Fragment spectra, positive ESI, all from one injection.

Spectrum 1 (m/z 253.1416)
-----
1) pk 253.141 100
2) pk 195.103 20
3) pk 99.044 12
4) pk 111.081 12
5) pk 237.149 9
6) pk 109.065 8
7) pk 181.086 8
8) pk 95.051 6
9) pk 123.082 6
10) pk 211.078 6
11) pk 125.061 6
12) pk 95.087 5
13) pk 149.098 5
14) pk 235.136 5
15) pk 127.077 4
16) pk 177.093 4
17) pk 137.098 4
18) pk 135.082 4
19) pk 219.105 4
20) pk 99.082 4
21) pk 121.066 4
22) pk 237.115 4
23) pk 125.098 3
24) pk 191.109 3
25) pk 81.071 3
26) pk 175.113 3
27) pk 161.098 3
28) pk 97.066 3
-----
Small ions: 111.081 C7H11O+, 99.044 C5H7O2+. No confident formula. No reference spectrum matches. RT 2.3 min.

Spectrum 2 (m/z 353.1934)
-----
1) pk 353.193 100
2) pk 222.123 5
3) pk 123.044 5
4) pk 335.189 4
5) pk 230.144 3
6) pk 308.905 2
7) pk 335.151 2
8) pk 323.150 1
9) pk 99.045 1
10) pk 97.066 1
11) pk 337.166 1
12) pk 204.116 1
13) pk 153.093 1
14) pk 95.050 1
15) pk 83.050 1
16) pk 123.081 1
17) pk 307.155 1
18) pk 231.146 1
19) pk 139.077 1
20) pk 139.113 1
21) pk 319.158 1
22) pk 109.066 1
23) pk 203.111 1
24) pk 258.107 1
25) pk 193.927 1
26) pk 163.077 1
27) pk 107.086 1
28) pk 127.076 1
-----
Tentative composition C17H30NaO6+. RT 2.3 min.

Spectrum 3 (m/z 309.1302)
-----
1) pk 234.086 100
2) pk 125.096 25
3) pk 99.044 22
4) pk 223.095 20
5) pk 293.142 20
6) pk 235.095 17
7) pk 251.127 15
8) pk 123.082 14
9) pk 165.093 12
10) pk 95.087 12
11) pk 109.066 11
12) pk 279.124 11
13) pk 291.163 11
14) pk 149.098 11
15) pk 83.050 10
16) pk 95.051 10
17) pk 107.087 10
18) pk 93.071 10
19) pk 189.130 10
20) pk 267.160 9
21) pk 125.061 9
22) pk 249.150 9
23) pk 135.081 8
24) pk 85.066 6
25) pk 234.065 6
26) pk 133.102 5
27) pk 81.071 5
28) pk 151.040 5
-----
Small ions: 135.081 C9H11O+, 99.044 C5H7O2+. No confident formula. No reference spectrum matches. RT 2.3 min.

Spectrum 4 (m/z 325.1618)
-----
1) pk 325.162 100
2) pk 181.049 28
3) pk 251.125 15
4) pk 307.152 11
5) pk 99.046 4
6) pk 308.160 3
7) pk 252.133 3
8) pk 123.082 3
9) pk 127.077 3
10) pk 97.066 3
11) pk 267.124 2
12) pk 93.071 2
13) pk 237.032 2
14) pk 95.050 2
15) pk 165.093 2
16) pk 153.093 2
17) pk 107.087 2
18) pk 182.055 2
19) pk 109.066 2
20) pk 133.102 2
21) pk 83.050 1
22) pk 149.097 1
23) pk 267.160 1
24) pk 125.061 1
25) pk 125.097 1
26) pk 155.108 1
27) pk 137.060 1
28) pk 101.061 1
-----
Tentative composition C15H26NaO6+. This spectrum alone may not be enough to confirm it. RT 2.3 min.

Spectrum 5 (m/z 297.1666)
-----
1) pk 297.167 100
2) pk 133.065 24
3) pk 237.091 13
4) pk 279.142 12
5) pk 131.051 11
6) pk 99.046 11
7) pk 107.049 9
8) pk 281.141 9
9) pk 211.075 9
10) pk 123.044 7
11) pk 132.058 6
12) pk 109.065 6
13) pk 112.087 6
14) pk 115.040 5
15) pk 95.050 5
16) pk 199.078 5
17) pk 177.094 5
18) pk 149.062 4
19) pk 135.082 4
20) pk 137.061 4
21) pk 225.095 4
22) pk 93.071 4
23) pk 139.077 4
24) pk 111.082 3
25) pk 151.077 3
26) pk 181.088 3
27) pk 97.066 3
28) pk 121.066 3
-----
Small ions: 115.040 C5H7O3+, 95.050 C6H7O+. No confident formula. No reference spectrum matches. RT 2.3 min.

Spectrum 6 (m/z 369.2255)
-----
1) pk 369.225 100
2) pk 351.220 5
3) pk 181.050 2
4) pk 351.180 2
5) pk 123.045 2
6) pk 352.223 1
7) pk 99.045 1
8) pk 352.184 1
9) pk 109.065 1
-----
Tentative composition C20H33O6+. This scan alone may not settle the call. RT 2.4 min.

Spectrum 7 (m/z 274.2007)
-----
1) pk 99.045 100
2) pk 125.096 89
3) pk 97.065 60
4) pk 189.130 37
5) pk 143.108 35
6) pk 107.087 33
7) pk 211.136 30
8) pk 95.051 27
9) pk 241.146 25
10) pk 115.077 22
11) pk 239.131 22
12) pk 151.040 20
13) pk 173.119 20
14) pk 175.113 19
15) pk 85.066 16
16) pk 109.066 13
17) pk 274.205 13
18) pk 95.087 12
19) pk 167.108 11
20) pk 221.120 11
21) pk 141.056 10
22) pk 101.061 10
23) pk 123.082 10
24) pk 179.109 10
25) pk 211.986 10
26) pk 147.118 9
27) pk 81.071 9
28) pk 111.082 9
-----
The ion is C14H28NO4+. This scan alone may not settle the call. RT 2.5 min.

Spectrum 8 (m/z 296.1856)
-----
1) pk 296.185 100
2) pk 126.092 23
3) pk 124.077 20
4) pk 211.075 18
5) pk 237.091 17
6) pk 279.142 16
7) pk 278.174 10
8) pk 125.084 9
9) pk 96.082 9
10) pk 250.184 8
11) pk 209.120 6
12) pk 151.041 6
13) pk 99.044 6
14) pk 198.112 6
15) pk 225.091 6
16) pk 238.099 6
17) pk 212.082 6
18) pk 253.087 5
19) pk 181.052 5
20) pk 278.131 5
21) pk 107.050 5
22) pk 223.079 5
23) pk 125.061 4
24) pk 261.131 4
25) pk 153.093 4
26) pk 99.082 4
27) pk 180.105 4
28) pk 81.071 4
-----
Tentative composition C16H26NO4+. This spectrum alone may not be enough to confirm it. RT 2.5 min.

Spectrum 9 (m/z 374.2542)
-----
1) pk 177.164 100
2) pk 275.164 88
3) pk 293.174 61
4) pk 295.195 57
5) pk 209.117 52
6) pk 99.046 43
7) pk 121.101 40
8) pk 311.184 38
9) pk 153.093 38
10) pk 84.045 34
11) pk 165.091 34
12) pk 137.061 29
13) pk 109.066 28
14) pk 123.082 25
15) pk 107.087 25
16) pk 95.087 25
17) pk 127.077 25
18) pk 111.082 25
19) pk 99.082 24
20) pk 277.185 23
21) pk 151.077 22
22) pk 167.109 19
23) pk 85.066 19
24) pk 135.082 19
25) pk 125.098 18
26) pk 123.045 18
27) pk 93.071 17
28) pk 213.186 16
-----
Tentative composition C19H36NO6+. RT 2.5 min.

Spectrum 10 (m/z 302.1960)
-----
1) pk 127.075 100 [C7H11O2+]
2) pk 99.044 40 [C5H7O2+]
3) pk 151.039 31 [C8H7O3+]
4) pk 137.060 28 [C8H9O2+]
5) pk 83.050 24 [C5H7O+]
6) pk 167.106 20 [C10H15O2+]
7) pk 267.163 20
8) pk 231.138 19 [C15H19O2+]
9) pk 109.065 19 [C7H9O+]
10) pk 101.060 18 [C5H9O2+]
11) pk 181.050 17
12) pk 97.065 16 [C6H9O+]
13) pk 249.148 15 [C15H21O3+]
14) pk 189.130 12
15) pk 191.109 11
16) pk 121.102 10
17) pk 284.200 10
18) pk 176.120 10 [C12H16O+•]
19) pk 163.114 10
20) pk 153.093 10
21) pk 95.050 9
22) pk 263.985 9
23) pk 147.046 9
24) pk 123.046 9
25) pk 93.071 9
26) pk 127.113 9
27) pk 149.098 9
28) pk 125.097 9
-----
C15H28NO5+; most likely C15H24O5 as [M+NH4]+. No structure assigned. RT 2.5 min.

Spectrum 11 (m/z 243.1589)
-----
1) pk 207.101 100
2) pk 183.101 53 [C10H15O3+]
3) pk 125.096 40
4) pk 179.107 39 [C11H15O2+]
5) pk 143.107 36 [C8H15O2+]
6) pk 107.086 36 [C8H11+]
7) pk 101.060 31 [C5H9O2+]
8) pk 99.045 30 [C5H7O2+]
9) pk 123.081 26
10) pk 161.096 24 [C11H13O+]
11) pk 147.080 21 [C10H11O+]
12) pk 165.091 20 [C10H13O2+]
13) pk 207.141 19
14) pk 85.065 18 [C5H9O+]
15) pk 225.112 18
16) pk 97.102 17 [C7H13+]
17) pk 119.086 16 [C9H11+]
18) pk 189.094 16
19) pk 81.071 15 [C6H9+]
20) pk 95.086 15 [C7H11+]
21) pk 137.096 15 [C9H13O+]
22) pk 208.105 14
23) pk 95.050 14 [C6H7O+]
24) pk 129.055 13 [C6H9O3+]
25) pk 111.081 13 [C7H11O+]
26) pk 109.065 12 [C7H9O+]
27) pk 83.050 11 [C5H7O+]
28) pk 79.055 10 [C6H7+]
-----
C13H23O4+; most likely C13H22O4 as [M+H]+. No structure assigned. RT 2.6 min.

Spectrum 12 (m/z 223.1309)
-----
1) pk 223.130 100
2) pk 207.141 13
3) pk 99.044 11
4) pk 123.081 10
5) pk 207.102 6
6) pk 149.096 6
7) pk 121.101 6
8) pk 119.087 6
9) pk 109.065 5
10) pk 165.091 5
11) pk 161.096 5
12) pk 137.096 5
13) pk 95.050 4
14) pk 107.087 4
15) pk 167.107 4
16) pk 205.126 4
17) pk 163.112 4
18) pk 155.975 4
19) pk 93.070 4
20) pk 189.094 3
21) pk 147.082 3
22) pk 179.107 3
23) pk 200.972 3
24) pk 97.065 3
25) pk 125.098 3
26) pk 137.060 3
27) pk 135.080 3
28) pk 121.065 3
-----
Tentative composition C11H20NaO3+. Possibly formed in the source. RT 2.6 min.

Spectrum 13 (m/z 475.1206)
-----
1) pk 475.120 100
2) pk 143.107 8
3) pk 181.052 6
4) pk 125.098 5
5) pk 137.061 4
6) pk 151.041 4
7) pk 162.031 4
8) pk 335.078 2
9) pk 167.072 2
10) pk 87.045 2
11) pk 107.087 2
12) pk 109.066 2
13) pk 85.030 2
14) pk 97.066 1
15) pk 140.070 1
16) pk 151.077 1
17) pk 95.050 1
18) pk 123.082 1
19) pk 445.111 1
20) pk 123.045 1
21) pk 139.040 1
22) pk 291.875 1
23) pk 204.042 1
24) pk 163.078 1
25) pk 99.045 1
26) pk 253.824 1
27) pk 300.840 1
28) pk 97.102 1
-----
Losses from the precursor: CH2O to 445.111. Small ions: 143.107 C8H15O2+. No confident formula. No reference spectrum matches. RT 2.6 min.

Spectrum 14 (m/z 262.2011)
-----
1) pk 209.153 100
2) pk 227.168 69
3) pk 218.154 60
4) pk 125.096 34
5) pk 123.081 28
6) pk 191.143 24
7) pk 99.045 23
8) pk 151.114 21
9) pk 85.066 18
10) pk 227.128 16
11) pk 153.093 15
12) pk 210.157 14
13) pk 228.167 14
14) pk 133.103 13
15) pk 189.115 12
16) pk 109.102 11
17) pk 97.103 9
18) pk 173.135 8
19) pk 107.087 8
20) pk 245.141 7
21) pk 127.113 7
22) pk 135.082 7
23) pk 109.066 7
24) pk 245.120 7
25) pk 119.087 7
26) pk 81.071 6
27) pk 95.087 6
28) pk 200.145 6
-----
The ion is C13H28NO4+. This scan alone may not settle the call. RT 2.7 min.

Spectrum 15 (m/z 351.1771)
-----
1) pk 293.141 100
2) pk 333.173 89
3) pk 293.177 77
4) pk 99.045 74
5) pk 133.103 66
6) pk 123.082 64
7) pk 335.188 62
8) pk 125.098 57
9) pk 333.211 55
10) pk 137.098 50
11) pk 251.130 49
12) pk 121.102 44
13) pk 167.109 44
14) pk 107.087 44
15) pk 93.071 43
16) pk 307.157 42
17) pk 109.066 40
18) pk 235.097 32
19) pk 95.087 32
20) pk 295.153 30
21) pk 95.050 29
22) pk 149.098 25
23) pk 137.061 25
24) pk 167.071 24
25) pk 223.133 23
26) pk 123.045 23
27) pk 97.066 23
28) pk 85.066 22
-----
Small ions: 123.045 C7H7O2+, 99.045 C5H7O2+, 95.050 C6H7O+. No confident formula. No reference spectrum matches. RT 2.7 min.

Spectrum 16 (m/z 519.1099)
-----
1) pk 519.110 100 [C22H24NaO13+ precursor]
2) pk 501.101 21 [C22H22NaO12+]
3) pk 181.049 13 [C9H9O4+]
4) pk 267.156 7
5) pk 365.091 7
6) pk 502.104 6
7) pk 182.054 1
8) pk 137.061 1
9) pk 275.128 1 [C16H19O4+]
10) pk 143.108 1
11) pk 135.082 1
12) pk 140.069 1
13) pk 295.140 1
14) pk 97.030 1
15) pk 515.948 1
16) pk 366.092 1
17) pk 343.724 1
18) pk 151.041 1
19) pk 99.046 1
20) pk 109.102 1
21) pk 113.918 1
-----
C22H24NaO13+; most likely C22H24O13 as [M+Na]+. No structure assigned. This scan alone may not settle the call. RT 2.7 min.
Candidates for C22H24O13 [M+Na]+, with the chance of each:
- 0.30 COc1cc(C(=O)OCC2OC(Oc3ccc(O)c(C(=O)O)c3)C(O)C(O)C2O)cc(OC)c1O
- 0.70 none of these

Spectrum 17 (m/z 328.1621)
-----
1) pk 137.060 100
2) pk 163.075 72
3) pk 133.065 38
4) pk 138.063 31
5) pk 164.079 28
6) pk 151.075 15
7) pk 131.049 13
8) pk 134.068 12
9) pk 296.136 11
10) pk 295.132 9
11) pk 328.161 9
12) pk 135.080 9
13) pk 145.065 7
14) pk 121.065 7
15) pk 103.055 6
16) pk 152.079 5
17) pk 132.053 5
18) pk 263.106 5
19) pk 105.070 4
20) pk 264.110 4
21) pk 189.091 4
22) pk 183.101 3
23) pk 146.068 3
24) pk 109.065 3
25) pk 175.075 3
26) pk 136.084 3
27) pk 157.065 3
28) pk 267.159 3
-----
Tentative composition C20H23O4+. The selected precursor is its M+1 isotope peak. RT 2.7 min.

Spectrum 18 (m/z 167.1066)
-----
1) pk 85.065 100 [C5H9O+]
2) pk 84.960 92
3) pk 109.065 50 [C7H9O+]
4) pk 107.086 41 [C8H11+]
5) pk 167.106 34 [C10H15O2+ precursor]
6) pk 125.096 27
7) pk 149.096 22 [C10H13O+]
8) pk 111.044 21 [C6H7O2+]
9) pk 121.101 21 [C9H13+]
10) pk 102.971 20
11) pk 81.070 17 [C6H9+]
12) pk 123.081 16
13) pk 93.070 15 [C7H9+]
14) pk 131.086 14 [C10H11+]
15) pk 125.060 12 [C7H9O2+]
16) pk 141.054 12
17) pk 79.055 11 [C6H7+]
18) pk 120.981 11
19) pk 95.086 11 [C7H11+]
20) pk 91.055 8 [C7H7+]
21) pk 97.102 8 [C7H13+]
22) pk 143.997 7
23) pk 86.069 6
24) pk 139.112 6 [C9H15O+]
25) pk 105.070 6 [C8H9+]
26) pk 97.065 5 [C6H9O+]
27) pk 110.068 4
28) pk 116.967 4
-----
C10H15O2+; most likely C10H14O2 as [M+H]+. No structure assigned. RT 2.7 min.

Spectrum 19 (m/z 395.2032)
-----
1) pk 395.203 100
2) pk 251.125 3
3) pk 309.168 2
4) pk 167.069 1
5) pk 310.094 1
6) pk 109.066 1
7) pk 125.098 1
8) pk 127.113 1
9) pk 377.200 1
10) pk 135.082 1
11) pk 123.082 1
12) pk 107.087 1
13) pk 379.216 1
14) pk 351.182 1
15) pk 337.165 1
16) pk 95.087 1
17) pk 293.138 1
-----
Tentative composition C19H32NaO7+. RT 2.8 min.

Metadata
Source given for the study: drinking fountain
MS platform: Q Exactive
Preparation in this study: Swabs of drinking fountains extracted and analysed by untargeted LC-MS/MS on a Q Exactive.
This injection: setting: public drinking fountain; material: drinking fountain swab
Data set: Wide MS Course Human Habitat Group 5
Tags: Metabolomics, Meta-metabolimcs
